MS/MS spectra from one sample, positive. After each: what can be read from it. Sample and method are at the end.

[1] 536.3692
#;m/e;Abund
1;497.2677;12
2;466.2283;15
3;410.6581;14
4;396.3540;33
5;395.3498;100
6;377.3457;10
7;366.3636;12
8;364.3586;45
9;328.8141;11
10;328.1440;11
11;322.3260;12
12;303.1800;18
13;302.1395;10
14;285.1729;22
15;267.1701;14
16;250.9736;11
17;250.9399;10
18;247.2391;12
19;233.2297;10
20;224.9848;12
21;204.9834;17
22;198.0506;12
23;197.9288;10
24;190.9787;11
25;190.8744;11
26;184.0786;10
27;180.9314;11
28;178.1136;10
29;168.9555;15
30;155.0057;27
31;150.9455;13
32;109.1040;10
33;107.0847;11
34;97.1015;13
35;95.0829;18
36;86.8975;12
Best ion formula, uncertain: C27H55NO7P+. Elutes at 7.8 min.

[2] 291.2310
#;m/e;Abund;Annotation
1;291.2288;15;precursor
2;273.0901;5;
3;254.0375;5;
4;245.9418;7;
5;238.9256;6;
6;236.1734;6;
7;235.1703;11;C15H23O2+ (loss of C4H8)
8;235.0273;6;
9;233.1469;5;
10;222.0500;7;
11;211.8907;6;
12;206.1405;6;
13;198.9909;6;
14;192.0901;7;
15;186.8778;6;
16;185.1319;5;
17;180.1080;12;
18;179.1064;100;C11H15O2+ (loss of C8H16)
19;175.9028;7;
20;174.0045;6;
21;173.0618;5;
22;163.9108;6;
23;163.1127;5;
24;161.9748;7;
25;161.0956;10;C11H13O+ (loss of C8H18O)
26;149.1330;5;C11H17+ (loss of C8H14O2)
27;147.1202;7;
28;145.1019;5;C11H13+ (loss of C8H18O2)
29;137.0960;5;C9H13O+ (loss of C10H18O)
30;133.9720;8;
31;133.0632;12;C9H9O+ (loss of C10H22O)
32;130.9977;7;
33;124.0835;9;
34;117.9571;5;
35;115.9622;11;
36;96.0642;5;
Best ion formula, uncertain: C19H31O2+. Confidence 0.85. Elutes at 8.1 min.

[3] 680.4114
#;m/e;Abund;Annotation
1;678.4760;15;
2;621.2697;5;
3;497.4047;7;
4;496.4906;6;
5;496.4035;20;
6;496.3533;6;C28H51NO4P+ (loss of C5H12O7)
7;495.4023;59;C30H55O5+ (loss of C3H8NO6P)
8;495.2689;5;C23H44O9P+ (loss of C10H19NO2)
9;470.9484;6;
10;470.0688;6;
11;437.3620;7;C27H49O4+
12;396.8983;7;
13;382.7976;7;
14;356.9286;6;
15;354.3027;11;
16;342.2048;7;
17;341.3079;10;
18;329.1963;6;C17H29O6+
19;298.1207;5;
20;278.0860;8;C10H16NO8+
21;267.2655;7;C18H35O+
22;243.1349;5;
23;242.1398;10;C12H20NO4+
24;230.1466;5;
25;229.1392;8;
26;196.0296;6;
27;191.0034;5;
28;185.0739;10;
29;184.0722;100;C5H15NO4P+
30;166.0657;6;C12H8N+
31;155.0072;7;
32;152.0528;5;
33;140.9608;6;
34;126.0001;6;
35;109.0987;8;
36;64.0509;6;
Tentatively the lipid PS 27:1;O (C33H62NO11P, [M+H]+). Confidence 0.61. Elutes at 8.2 min.

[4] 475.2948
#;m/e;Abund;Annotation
1;472.3427;4;
2;419.2438;6;
3;407.8591;5;
4;367.2543;4;
5;365.1811;6;
6;364.1737;24;
7;363.1702;72;C20H28O4P+ (loss of C8H16)
8;337.1674;4;
9;316.8394;4;
10;312.9699;6;
11;308.1132;19;
12;307.1071;79;C16H20O4P+ (loss of C12H24)
13;306.3380;4;
14;288.1191;5;
15;285.0301;4;
16;281.1772;4;
17;269.2831;5;C18H37O+
18;262.9793;4;
19;253.0468;4;
20;252.0523;22;
21;251.0466;100;
22;240.0668;4;
23;209.0128;4;
24;208.0283;5;
25;205.0288;4;
26;204.1645;4;
27;202.0342;4;
28;199.0357;4;
29;197.1312;5;C15H17+
30;197.0419;4;
31;179.0380;4;
32;158.9983;4;
33;154.0101;4;
34;147.1202;7;
35;95.0848;4;C7H11+
36;91.0522;3;
Likely formula C28H43O4P ([M+H]+, ion C28H44O4P+). Class: Organic phosphoric acids and derivatives. Confidence 0.86. Elutes at 8.4 min.
Possible structures for C28H43O4P [M+H]+ (probability): 39% bis(2,4-ditert-butylphenyl) hydrogen phosphate, CC(C)(C)c1ccc(OP(=O)(O)Oc2ccc(C(C)(C)C)cc2C(C)(C)C)c(C(C)(C)C)c1 | 61% none of these

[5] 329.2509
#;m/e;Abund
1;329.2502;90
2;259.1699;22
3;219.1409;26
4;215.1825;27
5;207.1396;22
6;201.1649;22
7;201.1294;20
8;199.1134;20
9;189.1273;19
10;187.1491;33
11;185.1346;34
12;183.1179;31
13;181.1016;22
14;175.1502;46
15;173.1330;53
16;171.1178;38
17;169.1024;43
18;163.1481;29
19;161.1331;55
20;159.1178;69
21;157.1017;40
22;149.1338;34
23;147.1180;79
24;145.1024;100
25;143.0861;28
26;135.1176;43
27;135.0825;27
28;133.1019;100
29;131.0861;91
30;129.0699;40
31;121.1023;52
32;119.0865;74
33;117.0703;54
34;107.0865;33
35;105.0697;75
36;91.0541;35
By mass alone: 157.1017 C12H13+, 143.0861 C11H11+, 135.1176 C10H15+, 131.0861 C10H11+, 129.0699 C10H9+, 117.0703 C9H9+, 107.0865 C8H11+, 105.0697 C8H9+, 91.0541 C7H7+. Possible markers: 91.0541 (benzyl or tropylium). Elutes at 8.5 min.

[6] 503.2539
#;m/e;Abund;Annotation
1;503.2549;8;precursor
2;449.2014;4;
3;448.1855;7;
4;447.1900;24;C24H32O6P+ (loss of C4H8)
5;432.9047;4;
6;392.1291;5;
7;369.1815;15;
8;354.1550;5;
9;348.1395;6;
10;315.1273;8;
11;314.1216;12;
12;313.1192;100;C15H22O5P+ (loss of C13H18O)
13;284.1107;10;
14;283.1092;38;C14H20O4P+
15;264.9462;4;
16;258.0618;5;
17;257.0571;30;
18;241.0623;6;
19;231.0751;7;C10H16O4P+
20;227.0458;63;C10H12O4P+
21;181.0284;4;
22;176.0173;6;
23;175.0147;41;C6H8O4P+
24;172.1202;5;
25;171.1161;38;C13H15+
26;157.0743;7;
27;156.0929;9;
28;148.0814;5;
29;147.1156;4;C11H15+
30;147.0817;4;
31;135.0794;5;C9H11O+
32;134.0669;4;
33;133.0650;14;C9H9O+
34;129.0715;8;
35;119.1044;4;
36;119.0850;6;C9H11+
Best ion formula, uncertain: C28H40O6P+. Confidence 0.52. Elutes at 8.7 min.

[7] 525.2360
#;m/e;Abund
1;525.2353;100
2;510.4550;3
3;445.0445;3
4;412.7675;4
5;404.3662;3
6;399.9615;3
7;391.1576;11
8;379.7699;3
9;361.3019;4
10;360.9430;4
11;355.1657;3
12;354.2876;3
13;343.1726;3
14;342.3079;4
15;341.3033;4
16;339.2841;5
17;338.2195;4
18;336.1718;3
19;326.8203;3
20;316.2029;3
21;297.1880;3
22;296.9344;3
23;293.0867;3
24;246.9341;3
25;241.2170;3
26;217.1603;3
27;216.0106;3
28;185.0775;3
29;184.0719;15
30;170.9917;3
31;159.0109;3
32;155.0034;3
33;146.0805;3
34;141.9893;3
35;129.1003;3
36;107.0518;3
By mass alone: 146.0805 C6H12NO3+. Elutes at 8.7 min.

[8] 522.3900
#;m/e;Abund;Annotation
1;522.3900;28;precursor
2;505.3838;11;
3;504.3901;20;
4;488.3173;10;
5;473.2374;12;
6;448.3537;18;C24H51NO4P+ (loss of C3H6O2)
7;432.1027;10;
8;382.1287;9;
9;370.4152;10;
10;369.3879;12;
11;368.3851;29;C24H50NO+ (loss of C3H7O5P)
12;363.3642;9;
13;353.3960;10;
14;351.3828;38;
15;350.7740;9;
16;350.4269;11;
17;350.3770;100;C24H48N+ (loss of C3H9O6P)
18;343.9647;10;
19;341.3048;15;C21H41O3+ (loss of C6H16NO3P)
20;340.3101;9;
21;294.0437;9;
22;270.1652;10;
23;257.1007;22;
24;247.0402;10;
25;223.0849;9;
26;184.0731;40;C5H15NO4P+
27;172.9049;9;
28;156.0098;9;
29;155.0076;23;
30;129.1048;9;
31;124.9980;26;C2H6O4P+
32;124.0752;9;C7H10NO+
33;119.0870;9;
34;117.0932;10;
35;104.1053;17;C5H14NO+
36;97.0996;9;C7H13+
Best ion formula, uncertain: C27H57NO6P+. Confidence 0.80. Elutes at 8.9 min.

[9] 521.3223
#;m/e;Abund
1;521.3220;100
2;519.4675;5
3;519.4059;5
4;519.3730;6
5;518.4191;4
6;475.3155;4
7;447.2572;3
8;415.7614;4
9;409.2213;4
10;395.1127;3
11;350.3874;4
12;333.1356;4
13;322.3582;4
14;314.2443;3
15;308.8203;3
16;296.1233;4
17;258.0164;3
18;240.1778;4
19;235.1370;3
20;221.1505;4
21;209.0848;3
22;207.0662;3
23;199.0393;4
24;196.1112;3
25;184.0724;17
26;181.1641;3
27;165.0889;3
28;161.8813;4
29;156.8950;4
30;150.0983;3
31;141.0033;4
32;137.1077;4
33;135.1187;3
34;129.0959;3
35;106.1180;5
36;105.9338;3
Precursor loses CH2O2 to 475.3155. By mass alone: 137.1077 C8H13N2+. Elutes at 9.1 min.

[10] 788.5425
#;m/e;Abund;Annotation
1;788.5450;12;precursor
2;775.3550;5;
3;707.3309;4;
4;704.3577;6;
5;654.7153;4;
6;606.5734;4;
7;605.5485;7;C39H73O4+ (loss of C3H6NO6P)
8;595.0312;5;
9;576.3667;4;
10;564.5217;5;
11;564.3234;5;C27H51NO9P+
12;471.2117;5;
13;469.1518;5;
14;453.1660;4;
15;430.3031;4;C23H45NO4P+
16;415.8789;5;
17;395.2053;4;C21H31O7+
18;385.7627;5;
19;339.2183;5;
20;312.2926;11;
21;311.2955;5;C20H39O2+
22;282.2750;5;
23;275.1866;4;
24;265.9469;5;
25;228.9151;6;
26;185.0757;5;
27;184.0739;100;
28;183.9411;4;
29;177.1599;4;
30;175.7841;4;
31;174.9839;4;
32;168.0337;5;
33;138.0519;4;
34;125.0003;13;C2H6O4P+
35;123.1228;5;
36;91.1129;5;
Best ion formula, uncertain: C42H79NO10P+. Class: Glycerophospholipids. Confidence 0.86. Elutes at 9.6 min.

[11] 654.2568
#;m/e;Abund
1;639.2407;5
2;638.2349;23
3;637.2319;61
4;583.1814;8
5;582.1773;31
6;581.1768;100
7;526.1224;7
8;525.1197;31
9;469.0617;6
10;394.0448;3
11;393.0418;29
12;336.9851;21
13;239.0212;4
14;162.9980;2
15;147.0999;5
Precursor loses NH3 to 637.2319. Elutes at 9.7 min.

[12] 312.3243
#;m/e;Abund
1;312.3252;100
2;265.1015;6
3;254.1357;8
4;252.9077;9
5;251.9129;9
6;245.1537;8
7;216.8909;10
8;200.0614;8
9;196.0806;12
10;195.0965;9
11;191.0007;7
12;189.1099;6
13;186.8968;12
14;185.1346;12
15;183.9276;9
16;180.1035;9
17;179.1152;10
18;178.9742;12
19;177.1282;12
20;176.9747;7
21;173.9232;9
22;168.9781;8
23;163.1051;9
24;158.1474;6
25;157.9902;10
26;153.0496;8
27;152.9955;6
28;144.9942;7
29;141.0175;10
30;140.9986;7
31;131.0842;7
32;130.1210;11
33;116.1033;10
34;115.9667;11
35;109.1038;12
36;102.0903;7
Best ion formula, uncertain: C20H42NO+. This scan alone may not settle the call. Elutes at 10.1 min.

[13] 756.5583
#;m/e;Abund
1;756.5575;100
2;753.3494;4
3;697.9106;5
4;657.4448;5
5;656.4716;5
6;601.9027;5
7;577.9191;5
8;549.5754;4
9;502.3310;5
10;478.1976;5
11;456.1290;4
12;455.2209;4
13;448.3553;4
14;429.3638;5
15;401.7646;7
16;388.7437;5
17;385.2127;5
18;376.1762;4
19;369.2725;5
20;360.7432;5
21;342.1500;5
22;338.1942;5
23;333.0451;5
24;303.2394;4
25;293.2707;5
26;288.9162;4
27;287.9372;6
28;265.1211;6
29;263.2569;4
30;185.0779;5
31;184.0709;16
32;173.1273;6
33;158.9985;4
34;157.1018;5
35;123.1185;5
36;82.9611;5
Best ion formula, uncertain: C42H79NO8P+. This scan alone may not settle the call. Elutes at 10.4 min.

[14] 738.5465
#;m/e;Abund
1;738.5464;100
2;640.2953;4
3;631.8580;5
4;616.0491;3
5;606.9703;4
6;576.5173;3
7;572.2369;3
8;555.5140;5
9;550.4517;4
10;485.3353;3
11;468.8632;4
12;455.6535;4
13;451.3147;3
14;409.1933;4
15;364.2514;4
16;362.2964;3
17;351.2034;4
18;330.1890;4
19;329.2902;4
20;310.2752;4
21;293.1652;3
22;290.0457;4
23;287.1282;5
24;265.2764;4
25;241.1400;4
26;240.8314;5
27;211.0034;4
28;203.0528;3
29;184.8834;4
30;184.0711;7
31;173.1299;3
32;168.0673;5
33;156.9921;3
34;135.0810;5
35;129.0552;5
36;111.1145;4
Best ion formula, uncertain: C42H77NO7P+. This scan alone may not settle the call. Elutes at 11.0 min.

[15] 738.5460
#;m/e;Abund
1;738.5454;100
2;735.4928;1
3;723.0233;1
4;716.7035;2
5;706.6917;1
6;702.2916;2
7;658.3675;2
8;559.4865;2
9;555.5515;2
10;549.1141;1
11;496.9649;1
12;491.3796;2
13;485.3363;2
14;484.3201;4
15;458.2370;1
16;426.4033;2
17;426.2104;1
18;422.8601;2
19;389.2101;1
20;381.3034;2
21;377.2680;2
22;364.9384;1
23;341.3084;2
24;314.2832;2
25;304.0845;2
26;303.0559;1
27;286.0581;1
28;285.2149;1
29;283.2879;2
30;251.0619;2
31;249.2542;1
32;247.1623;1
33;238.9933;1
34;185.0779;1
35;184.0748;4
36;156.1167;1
Best ion formula, uncertain: C42H77NO7P+. This scan alone may not settle the call. Elutes at 11.0 min.

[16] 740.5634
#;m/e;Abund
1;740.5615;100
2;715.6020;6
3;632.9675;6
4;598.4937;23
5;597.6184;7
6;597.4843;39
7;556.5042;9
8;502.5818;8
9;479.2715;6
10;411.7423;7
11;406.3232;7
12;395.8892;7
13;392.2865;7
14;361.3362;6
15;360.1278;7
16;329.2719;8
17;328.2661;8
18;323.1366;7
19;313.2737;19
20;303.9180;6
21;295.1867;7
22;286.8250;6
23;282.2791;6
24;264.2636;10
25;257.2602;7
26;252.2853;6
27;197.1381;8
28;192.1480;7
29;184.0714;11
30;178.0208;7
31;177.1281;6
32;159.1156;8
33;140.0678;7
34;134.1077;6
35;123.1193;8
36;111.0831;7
Best ion formula, uncertain: C42H79NO7P+. This scan alone may not settle the call. Elutes at 11.3 min.

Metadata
Organism or sample type: Homo sapiens
Acquired on: maXis
Preparation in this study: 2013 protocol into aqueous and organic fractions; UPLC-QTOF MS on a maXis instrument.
Method: organic extract, maXis
Material: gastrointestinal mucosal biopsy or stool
Title: Human dataset
Keywords: Human, Gastrointestinal tract
